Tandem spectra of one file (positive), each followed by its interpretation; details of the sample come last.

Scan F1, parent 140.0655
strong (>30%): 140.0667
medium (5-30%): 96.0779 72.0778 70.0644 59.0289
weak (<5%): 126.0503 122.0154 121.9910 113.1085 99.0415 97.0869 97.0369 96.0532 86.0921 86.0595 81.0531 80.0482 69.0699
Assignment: Low-mass fragments fit 70.0644 C4H8N+, 69.0699 C5H9+. Commonly read as 70.0644 (proline immonium), though other structures fit. Formula: undetermined. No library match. Observed at 56 s.

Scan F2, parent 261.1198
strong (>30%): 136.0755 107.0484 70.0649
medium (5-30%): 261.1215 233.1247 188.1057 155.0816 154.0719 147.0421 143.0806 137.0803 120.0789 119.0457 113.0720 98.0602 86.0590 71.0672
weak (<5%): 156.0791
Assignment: Tentatively cyclo(tyrosyl-prolyl), O=C1NC(Cc2ccc(O)cc2)C(=O)N2CCCC12 or a related isomer (C14H16N2O3, [M+H]+). Observed at 59 s.
Annotated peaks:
70.0649: C4H8N+
86.0590: C4H8NO+
98.0602: C5H8NO+
107.0484: C7H7O+
113.0720: C5H9N2O+
119.0457: C3H7N2O3+
120.0789: C8H10N+
136.0755: C8H10NO+
143.0806: C6H11N2O2+
147.0421: C9H7O2+
155.0816: C7H11N2O2+
188.1057: C12H14NO+ (C2H3NO2 lost)
261.1215: precursor
Candidates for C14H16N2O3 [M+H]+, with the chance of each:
64% cyclo(tyrosyl-prolyl), O=C1NC(Cc2ccc(O)cc2)C(=O)N2CCCC12
36% other

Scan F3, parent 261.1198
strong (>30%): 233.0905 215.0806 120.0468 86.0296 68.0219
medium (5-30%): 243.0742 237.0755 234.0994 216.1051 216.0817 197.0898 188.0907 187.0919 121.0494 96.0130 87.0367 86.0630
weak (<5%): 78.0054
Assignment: Ion formula C14H17N2O3+; adduct and structure open. Observed at 62 s.

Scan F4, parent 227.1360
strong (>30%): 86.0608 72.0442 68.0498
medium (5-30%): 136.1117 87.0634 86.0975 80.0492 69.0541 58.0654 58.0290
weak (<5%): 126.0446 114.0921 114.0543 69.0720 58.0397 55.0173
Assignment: Tentatively cyclo(L-Leu-L-4-Hyp), CC(C)CC1NC(=O)C2CC(O)CN2C1=O or a related isomer (C11H18N2O3, [M+H]+). Likely class: Carboxylic acids and derivatives. Observed at 60 s.
Annotated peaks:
58.0290: C2H4NO+
58.0654: C3H8N+
68.0498: C4H6N+
72.0442: C3H6NO+
80.0492: C5H6N+
86.0608: C4H8NO+
86.0975: C5H12N+
114.0543: C5H8NO2+
136.1117: C9H14N+ (C2H5NO3 lost)
Candidates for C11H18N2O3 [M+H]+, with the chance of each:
22% cyclo(L-Leu-L-4-Hyp), CC(C)CC1NC(=O)C2CC(O)CN2C1=O
6% CC(C)CC1NC(=O)C2C(O)CCN2C1=O
4% CCC(C)C1NC(=O)C2CC(O)CN2C1=O
4% CCC(C)C1NC(=O)C2C(O)CCN2C1=O
64% other

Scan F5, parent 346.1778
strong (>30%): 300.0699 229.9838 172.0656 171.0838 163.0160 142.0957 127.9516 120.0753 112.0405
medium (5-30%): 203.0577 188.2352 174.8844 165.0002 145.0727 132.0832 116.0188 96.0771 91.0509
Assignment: Low-mass fragments fit 112.0405 C5H6NO2+. Formula: undetermined. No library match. Observed at 54 s.

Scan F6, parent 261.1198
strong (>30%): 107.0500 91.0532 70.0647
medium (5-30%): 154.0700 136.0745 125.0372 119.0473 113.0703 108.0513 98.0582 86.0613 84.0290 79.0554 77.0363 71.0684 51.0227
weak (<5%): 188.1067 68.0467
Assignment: Likely cyclo(tyrosyl-prolyl), O=C1NC(Cc2ccc(O)cc2)C(=O)N2CCCC12 or a close isomer (C14H16N2O3, [M+H]+). Likely class: Carboxylic acids and derivatives. Observed at 57 s.
Annotated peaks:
51.0227: C4H3+
70.0647: C4H8N+
79.0554: C6H7+
86.0613: C4H8NO+
91.0532: C7H7+
98.0582: C5H8NO+
107.0500: C7H7O+
113.0703: C5H9N2O+
119.0473: C8H7O+
136.0745: C8H10NO+
188.1067: C12H14NO+ (C2H3NO2 lost)
Candidates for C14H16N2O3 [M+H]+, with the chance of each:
86% cyclo(tyrosyl-prolyl), O=C1NC(Cc2ccc(O)cc2)C(=O)N2CCCC12
14% other

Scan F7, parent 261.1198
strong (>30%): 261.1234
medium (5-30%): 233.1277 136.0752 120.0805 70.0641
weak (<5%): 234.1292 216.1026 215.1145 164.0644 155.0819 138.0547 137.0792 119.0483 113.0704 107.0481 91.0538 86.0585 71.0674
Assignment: Tentatively cyclo(tyrosyl-prolyl), O=C1NC(Cc2ccc(O)cc2)C(=O)N2CCCC12 or a related isomer (C14H16N2O3, [M+H]+). This scan alone may not settle the call. Observed at 55 s.
Annotated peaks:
70.0641: C4H8N+
86.0585: C4H8NO+
91.0538: C7H7+
107.0481: C7H7O+
119.0483: C8H7O+
120.0805: C8H10N+
136.0752: C8H10NO+
155.0819: C7H11N2O2+
216.1026: C13H14NO2+ (CH3NO lost)
233.1277: C13H17N2O2+ (CO lost)
261.1234: precursor
Candidates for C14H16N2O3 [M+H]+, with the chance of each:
59% cyclo(tyrosyl-prolyl), O=C1NC(Cc2ccc(O)cc2)C(=O)N2CCCC12
3% O=C1NC2CCCN(C2=O)C1Cc1ccc(O)cc1
38% other

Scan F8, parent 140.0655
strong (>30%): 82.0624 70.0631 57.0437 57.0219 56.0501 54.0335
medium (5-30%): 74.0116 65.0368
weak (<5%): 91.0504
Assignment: Formula: undetermined. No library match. Observed at 56 s.

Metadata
Organism: Antarctic bacteria
Instrument: Agilent QTOF
Treatment: sodium nitroprusside (SNP)
Medium: CGA
Study: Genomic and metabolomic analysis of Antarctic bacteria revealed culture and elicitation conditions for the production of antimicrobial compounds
